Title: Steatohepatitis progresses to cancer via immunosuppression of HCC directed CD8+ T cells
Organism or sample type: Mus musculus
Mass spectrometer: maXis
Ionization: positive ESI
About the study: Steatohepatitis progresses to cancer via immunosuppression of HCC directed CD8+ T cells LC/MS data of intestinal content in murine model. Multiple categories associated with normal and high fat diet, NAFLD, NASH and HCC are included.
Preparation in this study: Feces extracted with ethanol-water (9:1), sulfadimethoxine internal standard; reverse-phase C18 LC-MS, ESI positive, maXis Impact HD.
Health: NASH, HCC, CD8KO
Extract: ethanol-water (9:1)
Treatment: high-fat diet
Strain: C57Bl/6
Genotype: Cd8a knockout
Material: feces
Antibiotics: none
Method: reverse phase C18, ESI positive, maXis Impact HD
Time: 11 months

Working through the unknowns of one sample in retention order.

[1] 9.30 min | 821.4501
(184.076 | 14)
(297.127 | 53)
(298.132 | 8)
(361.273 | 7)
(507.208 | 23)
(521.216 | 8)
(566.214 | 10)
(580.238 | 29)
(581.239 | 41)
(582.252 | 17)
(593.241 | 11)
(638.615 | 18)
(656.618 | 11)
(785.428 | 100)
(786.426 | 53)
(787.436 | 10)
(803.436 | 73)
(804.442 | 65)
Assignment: Mass differences fit H2O to 803.436, 2 H2O to 785.428. No confident formula. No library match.

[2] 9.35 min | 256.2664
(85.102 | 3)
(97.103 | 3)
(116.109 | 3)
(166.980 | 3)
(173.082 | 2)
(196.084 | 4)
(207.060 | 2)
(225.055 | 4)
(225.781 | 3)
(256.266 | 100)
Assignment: Ion formula probably C16H34NO+. This scan alone may not settle the call.

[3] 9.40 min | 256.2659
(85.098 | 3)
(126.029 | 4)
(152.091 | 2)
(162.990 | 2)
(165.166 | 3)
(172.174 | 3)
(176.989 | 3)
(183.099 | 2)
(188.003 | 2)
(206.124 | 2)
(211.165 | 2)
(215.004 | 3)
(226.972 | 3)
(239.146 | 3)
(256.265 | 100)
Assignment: Ion formula probably C16H34NO+. This scan alone may not settle the call.

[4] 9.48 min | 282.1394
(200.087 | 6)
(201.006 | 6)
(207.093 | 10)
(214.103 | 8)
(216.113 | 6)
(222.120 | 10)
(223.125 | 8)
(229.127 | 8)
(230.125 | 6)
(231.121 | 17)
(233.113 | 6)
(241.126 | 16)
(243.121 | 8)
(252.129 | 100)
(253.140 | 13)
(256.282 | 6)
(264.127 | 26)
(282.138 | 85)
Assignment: Mass differences fit H2O to 264.127, CH2O to 252.129, C2H4O2 to 222.120. No confident formula. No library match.

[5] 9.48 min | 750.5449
(97.102 | 16) C7H13+
(109.104 | 11)
(125.000 | 10) C2H6O4P+
(184.076 | 100) C12H10NO+
(185.081 | 11)
(361.278 | 58)
(362.278 | 15)
(387.293 | 17)
(390.281 | 22)
(391.279 | 13)
(484.281 | 13) C25H43NO6P+
(609.525 | 26) C41H69O3+
(611.539 | 22) C41H71O3+
(746.553 | 11)
(747.453 | 10)
(747.575 | 14)
(748.505 | 14)
(750.542 | 88) precursor
Assignment: Ion formula probably C43H77NO7P+. Class: Glycerophospholipids. Estimated probability 0.85.

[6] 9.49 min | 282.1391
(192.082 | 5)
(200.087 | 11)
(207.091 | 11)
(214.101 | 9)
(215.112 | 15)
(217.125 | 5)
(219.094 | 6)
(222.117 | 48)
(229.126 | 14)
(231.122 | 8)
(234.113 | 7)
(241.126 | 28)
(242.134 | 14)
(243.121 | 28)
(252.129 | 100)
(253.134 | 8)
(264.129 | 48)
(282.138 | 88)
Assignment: Mass differences fit H2O to 264.129, CH2O to 252.129, C2H4O2 to 222.117. No confident formula. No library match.

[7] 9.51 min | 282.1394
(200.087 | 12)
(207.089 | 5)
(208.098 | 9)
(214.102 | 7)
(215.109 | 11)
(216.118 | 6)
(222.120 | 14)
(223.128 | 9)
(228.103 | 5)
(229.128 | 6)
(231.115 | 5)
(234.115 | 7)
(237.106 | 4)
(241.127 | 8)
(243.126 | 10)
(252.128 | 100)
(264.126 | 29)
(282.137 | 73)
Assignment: Mass differences fit CH2O to 252.128, C2H4O2 to 222.120. No confident formula. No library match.

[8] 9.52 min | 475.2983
(132.098 | 11)
(200.052 | 10)
(207.144 | 10)
(251.049 | 39)
(252.055 | 15)
(296.229 | 10)
(307.112 | 63) C16H20O4P+
(343.134 | 10)
(354.274 | 9)
(363.175 | 70) C20H28O4P+
(364.176 | 23)
(381.363 | 11)
(403.819 | 11)
(419.234 | 95) C24H36O4P+
(420.243 | 22)
(458.338 | 10)
(473.332 | 13)
(475.297 | 100) precursor
Assignment: Ion formula probably C28H44O4P+. Class: Organic phosphoric acids and derivatives. Estimated probability 0.57.
Candidates for C28H43O4P [M+H]+, with the chance of each: CC(C)(C)CC(C)(C)c1ccc(OP(=O)(O)Oc2ccc(C(C)(C)CC(C)(C)C)cc2)cc1: 7% | bis(2,4-ditert-butylphenyl) hydrogen phosphate, CC(C)(C)c1ccc(OP(=O)(O)Oc2ccc(C(C)(C)C)cc2C(C)(C)C)c(C(C)(C)C)c1: 4% | not listed: 89%

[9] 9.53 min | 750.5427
(86.095 | 10) C5H12N+
(109.099 | 9) C8H13+
(184.076 | 100) C12H10NO+
(203.181 | 18) C15H23+
(339.291 | 11) C21H39O3+
(361.274 | 70) C23H37O3+
(362.286 | 10)
(387.282 | 14)
(390.275 | 30)
(391.280 | 9)
(609.523 | 25) C41H69O3+
(611.546 | 21)
(612.533 | 14) C40H70NO3+
(650.305 | 9)
(747.501 | 13)
(747.564 | 11)
(748.536 | 14)
(750.549 | 55) precursor
Assignment: Ion formula probably C43H77NO7P+. Class: Glycerophospholipids. Estimated probability 0.58.

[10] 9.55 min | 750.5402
(119.088 | 14)
(184.074 | 100)
(185.078 | 12)
(359.259 | 13) C23H35O3+
(361.276 | 41) C23H37O3+
(362.275 | 17)
(387.292 | 23)
(390.274 | 23) C20H41NO4P+
(392.297 | 16)
(577.520 | 12) C37H69O4+
(578.533 | 15)
(609.530 | 35) C41H69O3+
(610.525 | 17)
(611.542 | 29) C41H71O3+
(612.543 | 12)
(747.567 | 17)
(748.519 | 27)
(750.547 | 80) precursor
Assignment: Ion formula probably C43H77NO7P+. Estimated probability 0.58.

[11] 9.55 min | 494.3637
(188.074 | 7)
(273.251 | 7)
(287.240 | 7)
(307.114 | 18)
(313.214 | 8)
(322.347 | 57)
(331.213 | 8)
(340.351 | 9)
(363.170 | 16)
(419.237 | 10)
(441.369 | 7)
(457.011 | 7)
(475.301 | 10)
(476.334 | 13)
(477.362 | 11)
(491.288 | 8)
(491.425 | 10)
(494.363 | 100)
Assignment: The ion is C25H53NO6P+. This scan alone may not settle the call.

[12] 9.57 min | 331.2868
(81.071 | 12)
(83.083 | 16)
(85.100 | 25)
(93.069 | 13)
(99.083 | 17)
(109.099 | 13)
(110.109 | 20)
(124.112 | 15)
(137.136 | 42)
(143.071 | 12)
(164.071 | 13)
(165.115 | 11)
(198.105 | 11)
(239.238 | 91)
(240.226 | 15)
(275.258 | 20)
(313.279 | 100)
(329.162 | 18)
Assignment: C19H39O4+; most likely C19H38O4 as [M+H]+. No structure assigned.

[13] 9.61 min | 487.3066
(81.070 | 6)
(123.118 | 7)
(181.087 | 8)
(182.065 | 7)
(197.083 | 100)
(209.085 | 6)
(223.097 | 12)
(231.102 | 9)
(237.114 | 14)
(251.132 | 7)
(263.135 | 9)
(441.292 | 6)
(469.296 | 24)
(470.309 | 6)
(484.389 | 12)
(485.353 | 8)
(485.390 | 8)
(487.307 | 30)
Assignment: The ion is C29H43O6+. This scan alone may not settle the call. Some main peaks are unassigned, so the spectrum may be mixed.

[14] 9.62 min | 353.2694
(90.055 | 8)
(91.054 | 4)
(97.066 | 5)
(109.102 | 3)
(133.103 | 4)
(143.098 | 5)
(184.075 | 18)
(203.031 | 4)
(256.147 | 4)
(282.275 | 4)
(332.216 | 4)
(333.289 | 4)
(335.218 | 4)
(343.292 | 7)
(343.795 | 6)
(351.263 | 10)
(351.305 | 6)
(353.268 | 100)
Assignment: Small ions: 109.102 C8H13+, 90.055 C3H8NO2+. No confident formula. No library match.

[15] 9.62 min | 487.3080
(149.133 | 7) C11H17+
(151.113 | 5) C10H15O+
(161.136 | 5)
(195.104 | 10)
(197.052 | 5)
(197.083 | 100) C10H13O4+
(198.086 | 8)
(205.088 | 6)
(231.105 | 10)
(235.100 | 13)
(235.139 | 5)
(237.116 | 24)
(291.234 | 8) C19H31O2+
(469.296 | 12) C29H41O5+
(470.301 | 7)
(484.393 | 9)
(485.383 | 9)
(487.309 | 43) precursor
Assignment: The ion is C29H43O6+. This scan alone may not settle the call. Estimated probability 0.90.
